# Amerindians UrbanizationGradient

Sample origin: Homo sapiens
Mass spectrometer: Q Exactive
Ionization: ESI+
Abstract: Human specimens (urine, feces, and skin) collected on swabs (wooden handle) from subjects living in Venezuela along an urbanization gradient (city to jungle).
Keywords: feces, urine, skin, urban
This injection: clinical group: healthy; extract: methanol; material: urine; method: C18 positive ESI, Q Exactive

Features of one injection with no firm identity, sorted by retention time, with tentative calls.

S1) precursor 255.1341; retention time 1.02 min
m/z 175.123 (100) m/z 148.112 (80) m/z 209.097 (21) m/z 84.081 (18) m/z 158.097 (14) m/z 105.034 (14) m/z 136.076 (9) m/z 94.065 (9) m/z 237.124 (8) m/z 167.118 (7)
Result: Tentatively pyrraline, NC(CCCCn1c(C=O)ccc1CO)C(=O)O (C12H18N2O4, [M+H]+). Confidence 0.68.
Annotated peaks: 84.081 C5H10N+; 94.065 C6H8N+; 105.034 C7H5O+; 136.076 C8H10NO+; 148.112 C10H14N+; 158.097 C11H12N+ (CH7NO4 lost); 167.118 C9H15N2O+ (C3H4O3 lost); 175.123 C11H15N2+ (CH4O4 lost); 237.124 C12H17N2O3+ (H2O lost)
Possible structures for C12H18N2O4 [M+H]+ (probability): pyrraline, NC(CCCCn1c(C=O)ccc1CO)C(=O)O: 68%; NC(CCCCc1cc(CO)[nH]c1C=O)C(=O)O: 4%; not listed: 28%

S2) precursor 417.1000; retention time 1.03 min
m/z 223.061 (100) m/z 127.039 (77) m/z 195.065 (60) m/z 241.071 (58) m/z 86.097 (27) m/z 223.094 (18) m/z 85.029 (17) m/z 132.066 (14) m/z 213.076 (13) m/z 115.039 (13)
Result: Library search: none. No formula scored well. Fragments with one fitting formula: 132.066 C5H10NO3+, 127.039 C6H7O3+, 115.039 C5H7O3+, 86.097 C5H12N+, 85.029 C4H5O2+. Commonly read as 86.097 (leucine or isoleucine immonium), though other structures fit.

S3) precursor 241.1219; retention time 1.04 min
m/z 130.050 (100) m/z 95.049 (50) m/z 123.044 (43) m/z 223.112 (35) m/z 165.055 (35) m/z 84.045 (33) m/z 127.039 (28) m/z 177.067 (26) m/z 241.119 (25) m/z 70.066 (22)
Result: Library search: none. No formula scored well. Losses from the precursor: H2O to 223.112. Fragments with one fitting formula: 123.044 C7H7O2+, 95.049 C6H7O+, 70.066 C4H8N+. Commonly read as 70.066 (proline immonium), though other structures fit.

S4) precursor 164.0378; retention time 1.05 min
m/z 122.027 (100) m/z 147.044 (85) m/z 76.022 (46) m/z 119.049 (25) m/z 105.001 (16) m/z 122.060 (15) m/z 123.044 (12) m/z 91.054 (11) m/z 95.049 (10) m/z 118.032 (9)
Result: [M+H]+ of C5H9NO3S; a weak lead is N-acetyl-l-cysteine, CC(=O)NC(CS)C(=O)O or something close to it. Class: Carboxylic acids and derivatives. Confidence 0.69.
Annotated peaks: 76.022 C2H6NS+ (C3H4O3 lost); 105.001 C3H5O2S+ (C2H5NO lost); 118.032 C4H8NOS+ (CH2O2 lost); 122.027 C3H8NO2S+ (C2H2O lost)
Possible structures for C5H9NO3S [M+H]+ (probability): N-acetyl-l-cysteine, CC(=O)NC(CS)C(=O)O: 41%; not listed: 59%

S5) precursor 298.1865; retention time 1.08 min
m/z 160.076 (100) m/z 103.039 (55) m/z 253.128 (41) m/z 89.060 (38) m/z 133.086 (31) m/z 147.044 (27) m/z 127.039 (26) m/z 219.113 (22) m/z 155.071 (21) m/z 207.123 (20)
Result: Composition C12H28NO7+; not identified further. This scan alone may not settle the call. Confidence 0.91.
Annotated peaks: 89.060 C4H9O2+; 103.039 C4H7O3+; 127.039 C6H7O3+; 133.086 C6H13O3+; 147.044 C9H7O2+; 155.071 C8H11O3+; 160.076 C10H10NO+; 207.123 C9H19O5+ (C3H9NO2 lost); 253.128 C10H21O7+ (C2H7N lost)

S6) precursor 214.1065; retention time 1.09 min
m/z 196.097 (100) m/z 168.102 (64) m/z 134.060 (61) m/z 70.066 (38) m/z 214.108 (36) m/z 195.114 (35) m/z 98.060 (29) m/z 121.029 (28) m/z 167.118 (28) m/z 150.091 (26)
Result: Likely formula C10H15NO4 ([M+H]+, ion C10H16NO4+). This scan alone may not settle the call. Confidence 0.71.
Annotated peaks: 70.066 C4H8N+; 98.060 C5H8NO+; 121.029 C7H5O2+ (C3H11NO2 lost); 134.060 C8H8NO+ (C2H8O3 lost); 150.091 C9H12NO+ (CH2O2 + H2O lost); 168.102 C9H14NO2+ (CH2O2 lost); 196.097 C10H14NO3+ (H2O lost); 214.108 C10H16NO4+ (precursor)

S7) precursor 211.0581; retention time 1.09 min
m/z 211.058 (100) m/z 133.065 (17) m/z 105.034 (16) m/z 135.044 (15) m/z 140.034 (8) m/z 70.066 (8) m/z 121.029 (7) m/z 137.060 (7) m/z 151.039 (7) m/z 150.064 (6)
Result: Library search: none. No formula scored well. Fragments with one fitting formula: 140.034 C6H6NO3+.

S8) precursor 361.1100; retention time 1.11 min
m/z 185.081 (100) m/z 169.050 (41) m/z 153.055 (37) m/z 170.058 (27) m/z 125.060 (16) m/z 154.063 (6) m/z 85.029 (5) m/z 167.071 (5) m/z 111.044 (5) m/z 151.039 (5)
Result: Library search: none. Ranked ion formulas (unconfirmed): C11H25N2O7S2+ (94% of fragment height). Fragments with one fitting formula: 153.055 C8H9O3+, 125.060 C7H9O2+, 111.044 C6H7O2+, 85.029 C4H5O2+.

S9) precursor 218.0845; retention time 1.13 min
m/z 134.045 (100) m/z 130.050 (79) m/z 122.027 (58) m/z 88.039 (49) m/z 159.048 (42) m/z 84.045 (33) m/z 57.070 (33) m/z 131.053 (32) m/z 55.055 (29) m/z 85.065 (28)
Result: Tentative composition C9H16NO3S+. Class: Carboxylic acids and derivatives. Confidence 0.74.
Annotated peaks: 55.055 C4H7+; 57.070 C4H9+; 84.045 C4H6NO+; 85.065 C5H9O+; 88.039 C3H6NO2+; 122.027 C3H8NO2S+ (C6H8O lost); 130.050 C5H8NO3+ (C4H8S lost); 159.048 C7H11O2S+ (C2H5NO lost)

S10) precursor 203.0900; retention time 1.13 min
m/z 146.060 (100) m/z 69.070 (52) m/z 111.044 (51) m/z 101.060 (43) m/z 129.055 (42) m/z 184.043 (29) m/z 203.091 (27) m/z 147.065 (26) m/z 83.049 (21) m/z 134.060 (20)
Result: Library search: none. No formula scored well. Fragments with one fitting formula: 111.044 C6H7O2+, 101.060 C5H9O2+, 83.049 C5H7O+, 69.070 C5H9+.

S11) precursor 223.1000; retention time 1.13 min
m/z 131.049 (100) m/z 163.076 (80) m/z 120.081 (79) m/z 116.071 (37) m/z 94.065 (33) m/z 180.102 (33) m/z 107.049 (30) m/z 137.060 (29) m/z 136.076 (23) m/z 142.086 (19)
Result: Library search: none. No formula scored well. Fragments with one fitting formula: 120.081 C8H10N+, 94.065 C6H8N+. Commonly read as 120.081 (phenylalanine immonium), though other structures fit.

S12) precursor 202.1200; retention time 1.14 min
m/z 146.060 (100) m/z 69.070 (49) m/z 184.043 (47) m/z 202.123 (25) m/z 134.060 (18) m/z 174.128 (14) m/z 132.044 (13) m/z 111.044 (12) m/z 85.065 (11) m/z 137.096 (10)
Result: Likely formula C13H15NO ([M+H]+, ion C13H16NO+). Confidence 0.76.
Annotated peaks: 69.070 C5H9+; 85.065 C5H9O+; 132.044 C8H6NO+ (C5H10 lost); 134.060 C8H8NO+ (C5H8 lost); 137.096 C9H13O+ (C4H3N lost); 146.060 C9H8NO+ (C4H8 lost); 174.128 C12H16N+ (CO lost); 202.123 C13H16NO+ (precursor)

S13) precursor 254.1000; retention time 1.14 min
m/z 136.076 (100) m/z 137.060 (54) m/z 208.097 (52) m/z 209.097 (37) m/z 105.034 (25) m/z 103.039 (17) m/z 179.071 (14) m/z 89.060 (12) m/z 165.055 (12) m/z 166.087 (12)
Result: Likely formula C12H15NO5 ([M+H]+, ion C12H16NO5+). Confidence 0.71.
Annotated peaks: 89.060 C4H9O2+; 103.039 C4H7O3+; 105.034 C7H5O+; 136.076 C8H10NO+; 137.060 C8H9O2+; 165.055 C9H9O3+ (C3H7NO2 lost); 166.087 C9H12NO2+ (C3H4O3 lost); 179.071 C10H11O3+ (C2H5NO2 lost); 208.097 C11H14NO3+ (CH2O2 lost)

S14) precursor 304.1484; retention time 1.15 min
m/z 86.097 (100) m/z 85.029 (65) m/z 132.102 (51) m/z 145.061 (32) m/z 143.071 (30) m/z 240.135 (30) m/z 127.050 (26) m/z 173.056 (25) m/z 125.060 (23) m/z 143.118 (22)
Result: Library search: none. No formula scored well. Fragments with one fitting formula: 143.118 C7H15N2O+, 132.102 C6H14NO2+, 127.050 C5H7N2O2+, 86.097 C5H12N+, 85.029 C4H5O2+. Commonly read as 86.097 (leucine or isoleucine immonium), though other structures fit.

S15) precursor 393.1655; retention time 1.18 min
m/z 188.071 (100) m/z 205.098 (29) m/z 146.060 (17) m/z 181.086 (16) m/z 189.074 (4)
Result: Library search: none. Ranked ion formulas (unconfirmed): C19H25N2O7+ (96% of fragment height). The first would be C19H24N2O7 as [M+H]+. Assuming C19H25N2O7+: peaks explained: 205.098 C11H13N2O2+, 188.071 C11H10NO2+, 181.086 C10H13O3+, 146.060 C9H8NO+.

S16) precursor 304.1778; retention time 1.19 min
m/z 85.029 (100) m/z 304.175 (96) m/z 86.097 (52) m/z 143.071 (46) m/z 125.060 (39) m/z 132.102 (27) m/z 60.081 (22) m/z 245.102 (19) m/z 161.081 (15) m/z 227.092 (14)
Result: A weak lead: CAR 7:1;O2, C14H25NO6, [M+H]+. Confidence 0.67.
Annotated peaks: 60.081 C3H10N+; 85.029 C4H5O2+; 86.097 C5H12N+; 125.060 C7H9O2+; 132.102 C6H14NO2+; 143.071 C7H11O3+; 161.081 C7H13O4+; 227.092 C11H15O5+ (C3H11NO lost); 245.102 C11H17O6+ (C3H9N lost); 304.175 C14H26NO6+ (precursor)

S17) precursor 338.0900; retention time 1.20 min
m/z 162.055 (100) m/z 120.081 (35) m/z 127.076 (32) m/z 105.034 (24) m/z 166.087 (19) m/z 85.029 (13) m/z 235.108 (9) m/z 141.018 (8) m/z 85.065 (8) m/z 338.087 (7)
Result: Tentative composition C15H16NO8+. Confidence 0.73.
Annotated peaks: 85.029 C4H5O2+; 85.065 C5H9O+; 105.034 C7H5O+; 120.081 C8H10N+; 127.076 C7H11O2+; 141.018 C6H5O4+; 162.055 C9H8NO2+; 166.087 C9H12NO2+; 338.087 C15H16NO8+ (precursor)

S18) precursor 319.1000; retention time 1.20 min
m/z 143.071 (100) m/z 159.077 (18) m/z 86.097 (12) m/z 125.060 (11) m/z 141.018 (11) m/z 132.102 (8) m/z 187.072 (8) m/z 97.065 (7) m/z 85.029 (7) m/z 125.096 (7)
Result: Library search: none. Ranked ion formulas (unconfirmed): C9H15N6O7+ (93% of fragment height). Fragments with one fitting formula: 159.077 C6H11N2O3+, 143.071 C7H11O3+, 132.102 C6H14NO2+, 125.096 C8H13O+, 125.060 C7H9O2+, 97.065 C6H9O+, 86.097 C5H12N+, 85.029 C4H5O2+.

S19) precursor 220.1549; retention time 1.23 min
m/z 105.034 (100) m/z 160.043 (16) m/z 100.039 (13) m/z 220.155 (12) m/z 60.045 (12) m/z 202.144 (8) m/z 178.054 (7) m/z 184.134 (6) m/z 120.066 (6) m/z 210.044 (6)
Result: Likely formula C10H21NO4 ([M+H]+, ion C10H22NO4+). Confidence 0.81.
Annotated peaks: 60.045 C2H6NO+; 100.039 C4H6NO2+; 105.034 C7H5O+; 120.066 C4H10NO3+; 184.134 C10H18NO2+ (2 H2O lost); 202.144 C10H20NO3+ (H2O lost); 220.155 C10H22NO4+ (precursor)

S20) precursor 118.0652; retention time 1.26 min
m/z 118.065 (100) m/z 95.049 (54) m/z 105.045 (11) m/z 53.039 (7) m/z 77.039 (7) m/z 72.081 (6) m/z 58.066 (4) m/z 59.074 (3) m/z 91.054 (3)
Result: Tentative composition C8H8N+.

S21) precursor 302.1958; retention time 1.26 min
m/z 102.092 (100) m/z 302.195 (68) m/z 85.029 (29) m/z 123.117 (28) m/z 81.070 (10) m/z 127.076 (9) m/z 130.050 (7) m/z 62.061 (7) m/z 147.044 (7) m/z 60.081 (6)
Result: Tentatively CC1(C)CC(OC(=O)CCC(=O)O)CC(C)(C)N1CCO (C15H27NO5, [M+H]+). Confidence 0.58.
Annotated peaks: 60.081 C3H10N+; 62.061 C2H8NO+; 81.070 C6H9+; 85.029 C4H5O2+; 102.092 C5H12NO+; 123.117 C9H15+; 127.076 C7H11O2+; 130.050 C5H8NO3+; 147.044 C9H7O2+; 302.195 C15H28NO5+ (precursor)
Possible structures for C15H27NO5 [M+H]+ (probability): CC1(C)CC(OC(=O)CCC(=O)O)CC(C)(C)N1CCO: 58%; not listed: 42%

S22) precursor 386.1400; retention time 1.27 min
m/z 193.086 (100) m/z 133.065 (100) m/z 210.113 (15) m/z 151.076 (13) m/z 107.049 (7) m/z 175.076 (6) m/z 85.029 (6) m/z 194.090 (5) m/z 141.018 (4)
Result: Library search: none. Ranked ion formulas (unconfirmed): C21H21FNO5+ (91% of fragment height). Fragments with one fitting formula: 107.049 C7H7O+, 85.029 C4H5O2+.

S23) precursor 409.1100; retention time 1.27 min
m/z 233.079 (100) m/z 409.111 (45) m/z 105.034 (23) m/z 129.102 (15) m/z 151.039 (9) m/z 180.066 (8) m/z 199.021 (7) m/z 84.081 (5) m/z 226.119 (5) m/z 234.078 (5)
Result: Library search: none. Ranked ion formulas (unconfirmed): C15H17N6O8+ (94% of fragment height). Losses from the precursor: C6H8O6 to 233.079. Fragments with one fitting formula: 129.102 C6H13N2O+, 84.081 C5H10N+.

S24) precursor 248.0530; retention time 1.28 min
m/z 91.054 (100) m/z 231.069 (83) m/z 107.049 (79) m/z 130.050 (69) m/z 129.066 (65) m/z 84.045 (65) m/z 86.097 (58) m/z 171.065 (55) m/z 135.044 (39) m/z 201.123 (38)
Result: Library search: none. No formula scored well. Fragments with one fitting formula: 130.050 C5H8NO3+, 129.066 C5H9N2O2+, 107.049 C7H7O+, 91.054 C7H7+, 84.045 C4H6NO+. Commonly read as 91.054 (benzyl or tropylium), 84.045 (glutamate or glutamine fragment), though other structures fit.

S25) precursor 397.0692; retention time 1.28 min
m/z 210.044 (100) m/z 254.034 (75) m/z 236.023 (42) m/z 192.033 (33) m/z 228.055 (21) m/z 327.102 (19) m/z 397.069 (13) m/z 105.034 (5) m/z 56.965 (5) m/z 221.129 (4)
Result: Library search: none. Ranked ion formulas (unconfirmed): C16H17N2O8S+ (87% of fragment height).

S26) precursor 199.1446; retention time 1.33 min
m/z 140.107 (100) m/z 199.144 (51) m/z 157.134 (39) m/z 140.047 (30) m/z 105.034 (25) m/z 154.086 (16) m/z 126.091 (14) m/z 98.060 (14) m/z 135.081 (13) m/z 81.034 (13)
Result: Likely formula C10H18N2O2 ([M+H]+, ion C10H19N2O2+). Confidence 0.83.
Annotated peaks: 81.034 C5H5O+; 98.060 C5H8NO+; 105.034 C7H5O+ (C3H14N2O lost); 126.091 C7H12NO+ (C3H7NO lost); 135.081 C9H11O+ (CH8N2O lost); 140.107 C8H14NO+ (C2H5NO lost); 154.086 C8H12NO2+ (C2H7N lost); 157.134 C8H17N2O+ (C2H2O lost); 199.144 C10H19N2O2+ (precursor)

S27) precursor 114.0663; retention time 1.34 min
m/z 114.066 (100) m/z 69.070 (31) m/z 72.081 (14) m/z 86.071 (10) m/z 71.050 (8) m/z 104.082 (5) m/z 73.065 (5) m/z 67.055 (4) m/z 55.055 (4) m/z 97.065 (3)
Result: Tentative composition C4H8N3O+. This scan alone may not settle the call.

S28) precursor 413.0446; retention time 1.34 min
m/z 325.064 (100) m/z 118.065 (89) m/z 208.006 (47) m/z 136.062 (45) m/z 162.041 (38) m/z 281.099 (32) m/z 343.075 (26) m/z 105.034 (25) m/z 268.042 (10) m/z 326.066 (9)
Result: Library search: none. No formula scored well. Fragments with one fitting formula: 162.041 C6H4N5O+, 136.062 C5H6N5+, 118.065 C8H8N+. Commonly read as 136.062 (protonated adenine), though other structures fit.

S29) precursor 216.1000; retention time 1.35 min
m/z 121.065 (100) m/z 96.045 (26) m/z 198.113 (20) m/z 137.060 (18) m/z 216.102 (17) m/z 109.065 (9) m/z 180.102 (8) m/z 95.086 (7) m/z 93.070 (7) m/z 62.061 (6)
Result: Likely formula C13H13NO2 ([M+H]+, ion C13H14NO2+). Confidence 0.76.
Annotated peaks: 62.061 C2H8NO+; 93.070 C7H9+; 95.086 C7H11+; 96.045 C5H6NO+; 109.065 C7H9O+; 121.065 C8H9O+ (C5H5NO lost); 137.060 C8H9O2+ (C5H5N lost); 216.102 C13H14NO2+ (precursor)

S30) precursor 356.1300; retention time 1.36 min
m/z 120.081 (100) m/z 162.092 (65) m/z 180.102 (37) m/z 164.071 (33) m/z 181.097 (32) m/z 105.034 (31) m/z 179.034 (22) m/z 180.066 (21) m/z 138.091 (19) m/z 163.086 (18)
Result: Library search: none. Ranked ion formulas (unconfirmed): C11H22N3O10+ (97% of fragment height). Fragments with one fitting formula: 138.091 C8H12NO+, 120.081 C8H10N+. Commonly read as 120.081 (phenylalanine immonium), though other structures fit.

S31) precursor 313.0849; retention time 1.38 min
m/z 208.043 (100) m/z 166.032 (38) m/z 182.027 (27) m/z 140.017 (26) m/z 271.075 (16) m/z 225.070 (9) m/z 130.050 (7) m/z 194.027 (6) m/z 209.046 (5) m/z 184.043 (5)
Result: [M+H]+ of C13H16N2O5S, probably Acetaminophen mercapturate, CC(=O)Nc1ccc(O)c(SCC(NC(C)=O)C(=O)O)c1. Class: Carboxylic acids and derivatives. Confidence 0.75.
Annotated peaks: 130.050 C5H8NO3+ (*CC(NC(C)=O)C(=O)O); 140.017 C6H6NOS+; 166.032 C8H8NOS+; 182.027 C8H8NO2S+ (*Sc1cc(NC(C)=O)ccc1O); 184.043 C8H10NO2S+ (*Sc1cc(NC(C)=O)ccc1O); 194.027 C9H8NO2S+; 208.043 C10H10NO2S+; 225.070 C10H13N2O2S+ (C3H4O3 lost); 271.075 C11H15N2O4S+ (C2H2O lost)
Possible structures for C13H16N2O5S [M+H]+ (probability): Acetaminophen mercapturate, CC(=O)Nc1ccc(O)c(SCC(NC(C)=O)C(=O)O)c1: 75%; not listed: 25%

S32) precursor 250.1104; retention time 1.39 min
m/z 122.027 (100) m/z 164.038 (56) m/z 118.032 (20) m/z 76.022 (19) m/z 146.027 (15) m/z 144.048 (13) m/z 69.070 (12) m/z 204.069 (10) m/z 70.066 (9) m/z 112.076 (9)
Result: Likely formula C10H19NO4S ([M+H]+, ion C10H20NO4S+). Class: Carboxylic acids and derivatives. This scan alone may not settle the call. Confidence 0.87.
Annotated peaks: 69.070 C5H9+; 70.066 C4H8N+; 76.022 C2H6NS+; 112.076 C6H10NO+; 118.032 C4H8NOS+; 122.027 C3H8NO2S+; 144.048 C6H10NOS+; 146.027 C5H8NO2S+; 164.038 C5H10NO3S+ (C5H10O lost); 204.069 C8H14NO3S+ (C2H6O lost)
Possible structures for C10H19NO4S [M+H]+ (probability): N-acetylfelinine*, CC(=O)NC(CSC(C)(C)CCO)C(=O)O: 21%; not listed: 79%

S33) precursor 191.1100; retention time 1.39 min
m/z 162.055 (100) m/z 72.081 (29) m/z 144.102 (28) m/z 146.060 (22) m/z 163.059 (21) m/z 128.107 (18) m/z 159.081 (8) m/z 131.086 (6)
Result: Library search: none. No formula scored well.

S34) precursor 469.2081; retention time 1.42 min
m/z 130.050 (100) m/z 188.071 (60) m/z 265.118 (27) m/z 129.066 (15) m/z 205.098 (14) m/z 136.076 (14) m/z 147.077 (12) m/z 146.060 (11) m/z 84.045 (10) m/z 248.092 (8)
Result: Tentative composition C24H29N4O6+. Class: Carboxylic acids and derivatives. Confidence 0.76.
Annotated peaks: 84.045 C4H6NO+; 129.066 C5H9N2O2+; 130.050 C5H8NO3+; 136.076 C8H10NO+; 146.060 C9H8NO+; 147.077 C5H11N2O3+; 188.071 C11H10NO2+; 205.098 C11H13N2O2+; 248.092 C13H14NO4+; 265.118 C13H17N2O4+
